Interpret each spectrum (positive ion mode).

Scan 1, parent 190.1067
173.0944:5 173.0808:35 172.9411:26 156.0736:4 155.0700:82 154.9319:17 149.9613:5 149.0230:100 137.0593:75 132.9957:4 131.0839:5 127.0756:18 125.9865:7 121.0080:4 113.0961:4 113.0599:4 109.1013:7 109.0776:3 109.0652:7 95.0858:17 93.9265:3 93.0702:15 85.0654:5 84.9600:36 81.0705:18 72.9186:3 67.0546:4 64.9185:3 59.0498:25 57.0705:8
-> C8H16NO4+; most likely C8H12O4 as [M+NH4]+. No structure assigned. (p = 0.89). Observed at 258 s.
Fragment ions: m/z 173.0808 C8H13O4+ | m/z 155.0700 C8H11O3+ | m/z 137.0593 C8H9O2+ | m/z 127.0756 C7H11O2+ | m/z 113.0599 C6H9O2+ | m/z 109.0652 C7H9O+ | m/z 95.0858 C7H11+ | m/z 93.0702 C7H9+ | m/z 85.0654 C5H9O+ | m/z 81.0705 C6H9+ | m/z 67.0546 C5H7+ | m/z 59.0498 C3H7O+ | m/z 57.0705 C4H9+

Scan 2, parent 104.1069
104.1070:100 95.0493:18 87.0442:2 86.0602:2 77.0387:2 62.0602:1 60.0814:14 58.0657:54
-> [M]+ of C5H14NO; a weak lead is Choline, C[N+](C)(C)CCO or something close to it. Likely class: Organonitrogen compounds. (p = 0.60). Observed at 263 s.
Fragment ions: m/z 104.1070 precursor | m/z 60.0814 C3H10N+ | m/z 58.0657 C3H8N+
Possible structures for C5H14NO [M]+ (probability): 0.45 Choline, C[N+](C)(C)CCO | 0.55 other

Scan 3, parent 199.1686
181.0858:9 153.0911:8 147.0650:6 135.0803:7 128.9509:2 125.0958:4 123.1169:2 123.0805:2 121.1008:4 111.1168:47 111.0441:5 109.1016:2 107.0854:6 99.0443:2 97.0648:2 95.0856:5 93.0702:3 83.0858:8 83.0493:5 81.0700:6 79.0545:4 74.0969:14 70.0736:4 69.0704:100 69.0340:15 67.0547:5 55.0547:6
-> C12H23O2+; most likely C12H22O2 as [M+H]+. No structure assigned. (p = 0.87). Observed at 257 s.
Fragment ions: m/z 125.0958 C8H13O+ | m/z 121.1008 C9H13+ | m/z 111.1168 C8H15+ | m/z 107.0854 C8H11+ | m/z 95.0856 C7H11+ | m/z 83.0858 C6H11+ | m/z 83.0493 C5H7O+ | m/z 81.0700 C6H9+ | m/z 79.0545 C6H7+ | m/z 69.0704 C5H9+ | m/z 69.0340 C4H5O+ | m/z 67.0547 C5H7+ | m/z 55.0547 C4H7+

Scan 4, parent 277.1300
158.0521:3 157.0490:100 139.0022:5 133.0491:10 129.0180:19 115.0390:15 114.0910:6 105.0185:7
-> Fragments with one fitting formula: 115.0390 C5H7O3+, 114.0910 C6H12NO+, 105.0185 C3H5O4+. No formula scored well. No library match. Observed at 262 s.

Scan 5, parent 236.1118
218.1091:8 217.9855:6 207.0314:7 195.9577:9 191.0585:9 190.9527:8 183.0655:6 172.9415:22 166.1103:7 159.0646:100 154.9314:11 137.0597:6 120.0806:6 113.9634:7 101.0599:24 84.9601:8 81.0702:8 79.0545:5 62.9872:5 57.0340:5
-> Tentatively triacetin, CC(=O)OCC(COC(C)=O)OC(C)=O (C9H14O6, [M+NH4]+). (p = 0.56). Observed at 258 s.
Fragment ions: m/z 183.0655 C9H11O4+ | m/z 159.0646 C7H11O4+ | m/z 137.0597 C8H9O2+ | m/z 101.0599 C5H9O2+ | m/z 81.0702 C6H9+ | m/z 79.0545 C6H7+ | m/z 57.0340 C3H5O+
Possible structures for C9H14O6 [M+NH4]+ (probability): 0.56 triacetin, CC(=O)OCC(COC(C)=O)OC(C)=O | 0.07 1,1-diacetyloxypropan-2-yl acetate, CC(=O)OC(C)C(OC(C)=O)OC(C)=O | 0.37 other

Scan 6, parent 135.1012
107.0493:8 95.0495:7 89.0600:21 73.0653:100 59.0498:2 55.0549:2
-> [M+H]+ of C6H14O3, probably 2-(2-Ethoxyethoxy)ethanol, CCOCCOCCO. Likely class: Organooxygen compounds. (p = 0.80). Observed at 254 s.
Fragment ions: m/z 89.0600 C4H9O2+ | m/z 73.0653 C4H9O+
Possible structures for C6H14O3 [M+H]+ (probability): 0.80 2-(2-Ethoxyethoxy)ethanol, CCOCCOCCO | 0.20 other

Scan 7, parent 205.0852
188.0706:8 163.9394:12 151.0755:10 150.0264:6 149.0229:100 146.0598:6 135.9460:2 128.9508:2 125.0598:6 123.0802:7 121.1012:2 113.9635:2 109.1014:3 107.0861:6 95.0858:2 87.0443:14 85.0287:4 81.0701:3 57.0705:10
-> Tentatively Monobutyl phthalate, CCCCOC(=O)c1ccccc1C(=O)O (C12H14O4, [M+H-H2O]+). (p = 0.63). Observed at 257 s.
Fragment ions: m/z 151.0755 C9H11O2+ | m/z 149.0229 C8H5O3+ | m/z 125.0598 C7H9O2+ | m/z 123.0802 C8H11O+ | m/z 107.0861 C8H11+ | m/z 87.0443 C4H7O2+ | m/z 57.0705 C4H9+
Possible structures for C12H14O4 [M+H-H2O]+ (probability): 0.63 Monobutyl phthalate, CCCCOC(=O)c1ccccc1C(=O)O | 0.37 other

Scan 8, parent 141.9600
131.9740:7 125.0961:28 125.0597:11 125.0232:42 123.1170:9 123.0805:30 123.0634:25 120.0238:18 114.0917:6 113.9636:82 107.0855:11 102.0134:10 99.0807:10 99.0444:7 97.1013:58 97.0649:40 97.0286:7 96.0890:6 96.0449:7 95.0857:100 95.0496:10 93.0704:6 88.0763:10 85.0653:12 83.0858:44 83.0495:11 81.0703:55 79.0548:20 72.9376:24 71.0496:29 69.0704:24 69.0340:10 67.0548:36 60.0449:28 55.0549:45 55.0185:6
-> No formula scored well. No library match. Observed at 260 s.

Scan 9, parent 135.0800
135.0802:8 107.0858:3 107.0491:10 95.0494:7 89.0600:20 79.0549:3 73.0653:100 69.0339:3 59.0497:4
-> Ion formula C9H11O+; adduct and structure open. Observed at 262 s.

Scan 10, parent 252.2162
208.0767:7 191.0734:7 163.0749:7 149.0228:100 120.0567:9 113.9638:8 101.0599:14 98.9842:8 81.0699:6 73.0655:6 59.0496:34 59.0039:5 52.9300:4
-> Ion formula probably C12H30NO4+. The call may need more than this one scan. Much of the strong signal is not assigned to this ion. Observed at 263 s.

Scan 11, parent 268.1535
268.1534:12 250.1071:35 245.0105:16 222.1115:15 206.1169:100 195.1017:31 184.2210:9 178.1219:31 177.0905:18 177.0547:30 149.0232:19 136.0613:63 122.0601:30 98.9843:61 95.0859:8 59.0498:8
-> Ion formula probably C14H22NO4+. (p = 0.52). Observed at 254 s.
Fragment ions: m/z 268.1534 precursor | m/z 222.1115 C12H16NO3+ | m/z 206.1169 C12H16NO2+ | m/z 195.1017 C11H15O3+ | m/z 178.1219 C11H16NO+ | m/z 177.0905 C11H13O2+ | m/z 122.0601 C7H8NO+ | m/z 95.0859 C7H11+ | m/z 59.0498 C3H7O+

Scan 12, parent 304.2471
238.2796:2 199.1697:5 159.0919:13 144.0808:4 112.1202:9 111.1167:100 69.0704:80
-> [M+NH4]+ of C16H30O4, probably 2,2,4-Trimethyl-1,3-pentadienol diisobutyrate, CC(C)C(=O)OCC(C)(C)C(OC(=O)C(C)C)C(C)C. Likely class: Carboxylic acids and derivatives. (p = 0.75). Observed at 255 s.
Fragment ions: m/z 199.1697 C12H23O2+ | m/z 111.1167 C8H15+ | m/z 69.0704 C5H9+
Possible structures for C16H30O4 [M+NH4]+ (probability): 0.75 2,2,4-Trimethyl-1,3-pentadienol diisobutyrate, CC(C)C(=O)OCC(C)(C)C(OC(=O)C(C)C)C(C)C | 0.25 other

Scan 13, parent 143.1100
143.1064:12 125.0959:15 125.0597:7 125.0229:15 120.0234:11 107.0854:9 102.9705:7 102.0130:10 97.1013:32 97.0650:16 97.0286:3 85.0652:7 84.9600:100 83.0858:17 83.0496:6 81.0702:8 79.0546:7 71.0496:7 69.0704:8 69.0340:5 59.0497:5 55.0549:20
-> No formula scored well. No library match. Observed at 263 s.

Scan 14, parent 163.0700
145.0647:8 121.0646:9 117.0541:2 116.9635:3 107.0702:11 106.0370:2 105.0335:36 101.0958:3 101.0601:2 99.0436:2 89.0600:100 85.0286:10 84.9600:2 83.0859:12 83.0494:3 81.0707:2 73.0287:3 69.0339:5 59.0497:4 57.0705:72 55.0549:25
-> Fragments with one fitting formula: 107.0702 C4H11O3+, 89.0600 C4H9O2+, 85.0286 C4H5O2+. No formula scored well. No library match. Observed at 256 s.

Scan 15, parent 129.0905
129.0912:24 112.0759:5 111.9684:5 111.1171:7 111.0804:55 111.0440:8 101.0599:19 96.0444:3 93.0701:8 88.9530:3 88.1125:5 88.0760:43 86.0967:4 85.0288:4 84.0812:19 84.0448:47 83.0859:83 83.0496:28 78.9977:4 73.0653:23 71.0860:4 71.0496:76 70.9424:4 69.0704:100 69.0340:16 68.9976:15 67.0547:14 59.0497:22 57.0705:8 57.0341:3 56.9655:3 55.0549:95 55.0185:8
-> Neutral losses: H2O to 111.0804, CH2O2 to 83.0859, C2H6O to 83.0496, C2H4O2 to 69.0704. Fragments with one fitting formula: 111.0804 C7H11O+, 101.0599 C5H9O2+, 88.0760 C4H10NO+, 84.0812 C5H10N+, 84.0448 C4H6NO+, 83.0859 C6H11+, 83.0496 C5H7O+, 73.0653 C4H9O+, 71.0496 C4H7O+, 69.0704 C5H9+, 69.0340 C4H5O+, 67.0547 C5H7+, 59.0497 C3H7O+, 57.0705 C4H9+. No formula scored well. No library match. Observed at 259 s.

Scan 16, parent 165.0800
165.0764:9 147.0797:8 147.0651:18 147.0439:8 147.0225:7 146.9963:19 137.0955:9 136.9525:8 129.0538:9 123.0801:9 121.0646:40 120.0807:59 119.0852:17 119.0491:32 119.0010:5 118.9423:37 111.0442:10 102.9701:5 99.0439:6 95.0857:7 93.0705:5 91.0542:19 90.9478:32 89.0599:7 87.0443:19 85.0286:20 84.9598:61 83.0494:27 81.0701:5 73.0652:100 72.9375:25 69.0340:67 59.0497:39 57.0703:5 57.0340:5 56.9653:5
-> Fragments with one fitting formula: 123.0801 C8H11O+, 121.0646 C8H9O+, 120.0807 C8H10N+, 119.0852 C9H11+, 111.0442 C6H7O2+, 99.0439 C5H7O2+, 95.0857 C7H11+, 91.0542 C7H7+, 89.0599 C4H9O2+, 73.0652 C4H9O+, 59.0497 C3H7O+, 57.0340 C3H5O+. No formula scored well. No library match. Observed at 256 s.

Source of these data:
Listed for the study as a whole: Bacteria, Fungi
Acquired on: Q Exactive Plus
Material: building material coupon swab
Setting: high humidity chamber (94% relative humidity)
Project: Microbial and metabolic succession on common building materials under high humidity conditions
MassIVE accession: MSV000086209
